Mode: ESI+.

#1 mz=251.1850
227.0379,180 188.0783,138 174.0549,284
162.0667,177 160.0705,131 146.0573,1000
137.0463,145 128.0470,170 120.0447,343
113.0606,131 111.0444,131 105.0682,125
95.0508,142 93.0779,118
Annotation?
Unassigned. RT = 154 s

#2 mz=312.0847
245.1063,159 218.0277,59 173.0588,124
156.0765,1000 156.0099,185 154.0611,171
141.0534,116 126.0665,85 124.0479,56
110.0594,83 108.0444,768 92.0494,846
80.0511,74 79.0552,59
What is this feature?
Tentatively Sulfadimethoxine, COc1cc(NS(=O)(=O)c2ccc(N)cc2)nc(OC)n1 (C12H14N4O4S, [M+H]+). What was isolated is the M+1 isotope of that ion. RT = 180 s

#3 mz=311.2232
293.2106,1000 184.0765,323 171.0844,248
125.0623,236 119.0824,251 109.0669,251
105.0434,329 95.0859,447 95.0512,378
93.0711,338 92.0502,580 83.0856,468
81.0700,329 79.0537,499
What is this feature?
Low-mass fragments fit 95.0859 C7H11+, 93.0711 C7H9+, 92.0502 C6H6N+, 83.0856 C6H11+, 81.0700 C6H9+. RT = 208 s

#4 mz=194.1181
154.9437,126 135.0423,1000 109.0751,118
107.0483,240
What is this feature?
Tentative composition C11H16NO2+. Some main peaks are unassigned, so the spectrum may be mixed. RT = 272 s

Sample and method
Organism: Mus musculus
Instrument: maXis
Preparation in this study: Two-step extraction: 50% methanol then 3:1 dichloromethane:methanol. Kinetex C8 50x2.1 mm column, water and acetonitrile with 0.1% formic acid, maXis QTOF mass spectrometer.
Health: uninfected control
Material: heart tissue
Data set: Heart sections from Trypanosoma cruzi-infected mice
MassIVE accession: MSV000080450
